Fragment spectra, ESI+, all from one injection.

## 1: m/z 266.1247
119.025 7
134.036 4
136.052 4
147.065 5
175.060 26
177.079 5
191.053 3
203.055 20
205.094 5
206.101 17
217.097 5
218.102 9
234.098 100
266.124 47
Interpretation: Ion C11H16N5O3+, likely [M+H]+ of C11H15N5O3; structure open. Confidence 0.84. Observed at 2.2 min.
Assigned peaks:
  134.036 = C6H4N3O+
  136.052 = C6H6N3O+
  234.098 = C10H12N5O2+ (loss of CH4O)
  266.124 = C11H16N5O3+ precursor

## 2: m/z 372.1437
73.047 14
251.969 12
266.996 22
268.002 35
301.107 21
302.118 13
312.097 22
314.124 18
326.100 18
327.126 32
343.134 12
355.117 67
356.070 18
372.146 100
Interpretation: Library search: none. Formula: undetermined. Precursor loses NH3 to 355.117. Observed at 2.2 min.

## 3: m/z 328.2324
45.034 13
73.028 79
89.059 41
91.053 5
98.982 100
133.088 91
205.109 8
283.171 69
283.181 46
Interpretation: Best ion formula, uncertain: C14H34NO7+. Class: Organooxygen compounds. A better scan would help confirm this. Confidence 0.87. Observed at 2.2 min.
Assigned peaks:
  45.034 = C2H5O+
  73.028 = C3H5O2+
  89.059 = C4H9O2+

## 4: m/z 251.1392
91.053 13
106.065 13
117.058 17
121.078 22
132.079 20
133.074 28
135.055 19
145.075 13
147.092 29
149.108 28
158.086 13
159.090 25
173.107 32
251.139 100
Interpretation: Best ion formula, uncertain: C13H19N2O3+. Confidence 0.57. Observed at 2.3 min.
Assigned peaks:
  91.053 = C7H7+
  106.065 = C7H8N+
  117.058 = C8H7N+•
  135.055 = C7H7N2O+
  145.075 = C9H9N2+
  147.092 = C9H11N2+
  149.108 = C9H13N2+
  173.107 = C11H13N2+ (loss of C2H6O3)
  251.139 = C13H19N2O3+ precursor
Chance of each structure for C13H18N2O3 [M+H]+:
  7% Hydroxyfungerin B, COC(=O)C=Cc1c(CC=C(C)CO)ncn1C
  4% Hydroxyfungerin A, COC(=O)C=Cc1ncn(C)c1CC=C(C)CO
  89% not listed

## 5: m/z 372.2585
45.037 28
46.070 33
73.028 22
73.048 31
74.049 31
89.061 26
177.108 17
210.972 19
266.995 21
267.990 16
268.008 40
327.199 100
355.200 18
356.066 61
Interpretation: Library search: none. Formula: undetermined. Fragments with one fitting formula: 89.061 C4H9O2+, 73.028 C3H5O2+. Observed at 2.3 min.

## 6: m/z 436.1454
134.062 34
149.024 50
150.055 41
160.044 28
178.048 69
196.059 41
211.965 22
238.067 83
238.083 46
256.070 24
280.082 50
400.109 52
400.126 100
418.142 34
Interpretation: Ion C17H26NO12+, likely [M+H]+ of C17H25NO12; structure open. A better scan would help confirm this. Confidence 0.93. Observed at 2.3 min.
Assigned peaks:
  134.062 = C8H8NO+
  149.024 = C8H5O3+
  150.055 = C8H8NO2+
  238.083 = C12H14O5+•
  400.126 = C17H22NO10+ (loss of 2 H2O)
Chance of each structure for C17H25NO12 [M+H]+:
  42% CC(=O)NC1C(O)CC(O)(C(=O)O)OC1C(OC(C)=O)C(COC(C)=O)OC(C)=O
  20% CC(=O)NC1C(OC(C)=O)CC(O)(C(=O)O)OC1C(OC(C)=O)C(O)COC(C)=O
  5% CC(=O)NC1C(OC(C)=O)CC(O)(C(=O)O)OC1C(O)C(COC(C)=O)OC(C)=O
  33% not listed

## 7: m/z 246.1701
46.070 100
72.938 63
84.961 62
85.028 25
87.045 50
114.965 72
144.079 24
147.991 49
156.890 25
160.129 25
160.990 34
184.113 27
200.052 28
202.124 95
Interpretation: Best ion formula, uncertain: C12H24NO4+. A better scan would help confirm this. Some main peaks are unassigned, so the spectrum may be mixed. Observed at 2.3 min.

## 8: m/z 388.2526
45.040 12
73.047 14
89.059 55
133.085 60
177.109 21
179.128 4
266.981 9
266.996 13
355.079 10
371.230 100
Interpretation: [M+NH4]+ of C16H34O9, probably Octaethylene glycol, OCCOCCOCCOCCOCCOCCOCCOCCO. Class: Organooxygen compounds. Confidence 0.90. Observed at 2.3 min.
Assigned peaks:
  89.059 = C4H9O2+ from *CCOCCO
  133.085 = C6H13O3+ from *CCOCCOCCO
  371.230 = C16H35O9+ (loss of NH3)
Chance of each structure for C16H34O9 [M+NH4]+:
  90% Octaethylene glycol, OCCOCCOCCOCCOCCOCCOCCOCCO
  10% not listed

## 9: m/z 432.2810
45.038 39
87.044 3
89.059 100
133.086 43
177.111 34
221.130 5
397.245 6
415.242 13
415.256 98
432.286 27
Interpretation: [M+NH4]+ of C18H38O10, probably Nonaethylene glycol, OCCOCCOCCOCCOCCOCCOCCOCCOCCO. Class: Organooxygen compounds. Confidence 0.78. Observed at 2.4 min.
Assigned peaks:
  89.059 = C4H9O2+ from *CCOCCO
  133.086 = C6H13O3+ from *CCOCCOCCO
  177.111 = C8H17O4+ from *CCOCCOCCOCCO
  397.245 = C18H37O9+ (loss of H2O + NH3)
  415.256 = C18H39O10+ (loss of NH3)
  432.286 = C18H42NO10+ precursor
Chance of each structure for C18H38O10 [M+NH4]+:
  78% Nonaethylene glycol, OCCOCCOCCOCCOCCOCCOCCOCCOCCO
  22% not listed

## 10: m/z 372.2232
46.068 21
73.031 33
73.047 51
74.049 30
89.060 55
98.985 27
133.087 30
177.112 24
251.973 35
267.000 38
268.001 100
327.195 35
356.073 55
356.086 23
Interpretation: Ion C15H34NO9+, likely [M+NH4]+ of C15H30O9; structure open. Some main peaks are unassigned, so the spectrum may be mixed. Observed at 2.4 min.

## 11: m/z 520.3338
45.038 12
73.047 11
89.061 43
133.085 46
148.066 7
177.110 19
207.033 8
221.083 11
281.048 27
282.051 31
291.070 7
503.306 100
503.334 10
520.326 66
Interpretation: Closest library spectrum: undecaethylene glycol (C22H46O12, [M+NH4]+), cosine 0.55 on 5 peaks; too weak to name it. Formula: undetermined. Fragments with one fitting formula: 89.061 C4H9O2+. Observed at 2.5 min.

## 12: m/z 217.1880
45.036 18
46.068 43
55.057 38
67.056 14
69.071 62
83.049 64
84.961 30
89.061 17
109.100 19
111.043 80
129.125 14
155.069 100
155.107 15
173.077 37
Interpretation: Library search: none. Formula: undetermined. Observed at 2.6 min.

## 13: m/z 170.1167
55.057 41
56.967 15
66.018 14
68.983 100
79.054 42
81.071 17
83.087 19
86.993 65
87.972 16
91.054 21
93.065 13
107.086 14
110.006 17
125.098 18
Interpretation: Composition C9H16NO2+; not identified further. Some main peaks are unassigned, so the spectrum may be mixed. Observed at 2.6 min.

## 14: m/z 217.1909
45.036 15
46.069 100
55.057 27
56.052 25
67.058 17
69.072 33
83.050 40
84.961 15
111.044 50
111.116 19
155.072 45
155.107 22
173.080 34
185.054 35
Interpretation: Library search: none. Formula: undetermined. Fragments with one fitting formula: 111.116 C8H15+. Observed at 2.7 min.

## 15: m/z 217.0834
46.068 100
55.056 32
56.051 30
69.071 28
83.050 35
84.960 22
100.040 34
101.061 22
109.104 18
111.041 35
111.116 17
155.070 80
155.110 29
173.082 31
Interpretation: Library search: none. Formula: undetermined. Fragments with one fitting formula: 100.040 C4H6NO2+, 83.050 C5H7O+, 69.071 C5H9+. Observed at 2.8 min.

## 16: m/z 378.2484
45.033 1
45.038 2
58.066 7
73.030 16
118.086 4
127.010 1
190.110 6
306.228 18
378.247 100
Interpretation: Best ion formula, uncertain: C18H36NO7+. Confidence 0.83. Observed at 2.8 min.
Assigned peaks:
  58.066 = C3H8N+
  73.030 = C3H5O2+
  118.086 = C5H12NO2+
  306.228 = C15H32NO5+ (loss of C3H4O2)
  378.247 = C18H36NO7+ precursor

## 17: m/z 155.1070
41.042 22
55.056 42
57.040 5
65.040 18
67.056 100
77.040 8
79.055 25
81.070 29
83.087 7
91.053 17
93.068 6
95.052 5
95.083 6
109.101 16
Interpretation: Composition C9H15O2+; not identified further. A better scan would help confirm this. Some main peaks are unassigned, so the spectrum may be mixed. Observed at 2.8 min.

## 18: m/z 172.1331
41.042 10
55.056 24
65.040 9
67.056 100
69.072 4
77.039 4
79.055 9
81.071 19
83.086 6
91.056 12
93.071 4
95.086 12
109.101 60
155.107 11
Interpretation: Composition C9H18NO2+; not identified further. Some main peaks are unassigned, so the spectrum may be mixed. Observed at 2.8 min.

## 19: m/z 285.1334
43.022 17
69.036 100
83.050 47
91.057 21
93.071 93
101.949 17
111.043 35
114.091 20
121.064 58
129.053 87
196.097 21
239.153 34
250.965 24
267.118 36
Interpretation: Composition C14H21O6+; not identified further. A better scan would help confirm this. Some main peaks are unassigned, so the spectrum may be mixed. Observed at 2.9 min.

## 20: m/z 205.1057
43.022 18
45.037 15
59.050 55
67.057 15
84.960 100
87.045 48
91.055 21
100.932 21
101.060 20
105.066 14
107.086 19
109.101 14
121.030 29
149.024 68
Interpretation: Ion C9H17O5+, likely [M+H]+ of C9H16O5; structure open. Some main peaks are unassigned, so the spectrum may be mixed. Observed at 2.9 min.

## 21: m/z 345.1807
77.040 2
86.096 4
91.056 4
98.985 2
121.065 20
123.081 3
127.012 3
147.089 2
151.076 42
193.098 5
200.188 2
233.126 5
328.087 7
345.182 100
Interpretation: Ion C19H25N2O4+, likely [M+H]+ of C19H24N2O4; structure open. Confidence 0.86. Observed at 2.9 min.
Assigned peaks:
  77.040 = C6H5+
  86.096 = C5H12N+
  121.065 = C8H9O+
  123.081 = C8H11O+
  151.076 = C9H11O2+
  193.098 = C10H13N2O2+
  345.182 = C19H25N2O4+ precursor

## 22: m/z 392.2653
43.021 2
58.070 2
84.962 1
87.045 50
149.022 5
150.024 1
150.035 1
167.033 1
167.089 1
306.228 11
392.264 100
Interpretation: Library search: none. Tentative formulas, best first: C19H38NO7+ (score 0.49, explains 62%). Fragments with one fitting formula: 87.045 C4H7O2+. Observed at 3.0 min.

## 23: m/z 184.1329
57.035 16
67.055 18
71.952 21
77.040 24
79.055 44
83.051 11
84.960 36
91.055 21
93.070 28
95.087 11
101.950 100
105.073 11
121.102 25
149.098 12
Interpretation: Composition C10H18NO2+; not identified further. A better scan would help confirm this. Some main peaks are unassigned, so the spectrum may be mixed. Observed at 3.1 min.

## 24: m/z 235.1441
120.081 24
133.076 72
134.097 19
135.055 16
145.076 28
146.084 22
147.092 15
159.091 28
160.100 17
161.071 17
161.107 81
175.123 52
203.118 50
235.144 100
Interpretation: [M+H]+ of C13H18N2O2; best candidate, uncertain: Fungerin, COC(=O)C=Cc1ncn(C)c1CC=C(C)C. Confidence 0.54. Observed at 3.2 min.
Assigned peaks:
  120.081 = C8H10N+
  133.076 = C8H9N2+
  134.097 = C9H12N+
  135.055 = C7H7N2O+
  145.076 = C9H9N2+ (loss of C4H10O2)
  146.084 = C9H10N2+•
  147.092 = C9H11N2+ (loss of C4H8O2)
  159.091 = C10H11N2+ (loss of C3H8O2)
  160.100 = C10H12N2+•
  161.071 = C9H9N2O+ (loss of C4H10O)
  161.107 = C10H13N2+ (loss of C3H6O2)
  175.123 = C11H15N2+ (loss of C2H4O2)
  203.118 = C12H15N2O+ (loss of CH4O)
  235.144 = C13H19N2O2+ precursor
Chance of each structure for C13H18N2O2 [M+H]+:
  54% Fungerin, COC(=O)C=Cc1ncn(C)c1CC=C(C)C
  3% COC(=O)C1CC(C)=C(C)CC1c1cnc[nH]1
  43% not listed

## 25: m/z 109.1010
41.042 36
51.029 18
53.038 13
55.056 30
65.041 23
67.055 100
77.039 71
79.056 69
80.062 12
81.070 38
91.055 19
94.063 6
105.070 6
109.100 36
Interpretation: Best ion formula, uncertain: C8H13+. The call may need more than this one scan. Confidence 0.78. Observed at 3.2 min.
Assigned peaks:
  53.038 = C4H5+ (loss of C4H8)
  67.055 = C5H7+ (loss of C3H6)
  79.056 = C6H7+ (loss of C2H6)
  81.070 = C6H9+ (loss of C2H4)

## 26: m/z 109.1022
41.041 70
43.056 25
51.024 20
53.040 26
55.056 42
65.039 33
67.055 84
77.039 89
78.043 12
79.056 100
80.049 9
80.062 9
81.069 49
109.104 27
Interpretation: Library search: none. Formula: undetermined. Precursor loses C3H6 to 67.055, C4H8 to 53.040. Fragments with one fitting formula: 67.055 C5H7+, 65.039 C5H5+, 53.040 C4H5+, 51.024 C4H3+. Observed at 3.3 min.

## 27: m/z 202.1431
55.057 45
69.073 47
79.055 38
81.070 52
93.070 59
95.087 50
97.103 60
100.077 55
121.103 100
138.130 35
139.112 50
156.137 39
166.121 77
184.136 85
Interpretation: Ion C10H20NO3+, likely [M+H]+ of C10H19NO3; structure open. Observed at 3.3 min.

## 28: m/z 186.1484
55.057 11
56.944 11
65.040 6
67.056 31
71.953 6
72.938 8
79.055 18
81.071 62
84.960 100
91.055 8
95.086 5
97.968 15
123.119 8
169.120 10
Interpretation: Composition C10H20NO2+; not identified further. A better scan would help confirm this. Some main peaks are unassigned, so the spectrum may be mixed. Observed at 3.4 min.

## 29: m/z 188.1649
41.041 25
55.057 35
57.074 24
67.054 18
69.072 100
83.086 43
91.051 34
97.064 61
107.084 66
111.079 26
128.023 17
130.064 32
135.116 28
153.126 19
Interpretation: Composition C10H22NO2+; not identified further. A better scan would help confirm this. Some main peaks are unassigned, so the spectrum may be mixed. Observed at 3.4 min.

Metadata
Source given for the study: unidentified soil organisms
Mass spectrometer: TripleTOF 5600
This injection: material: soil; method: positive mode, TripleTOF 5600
Data set: Nitrogen deposition soil samples
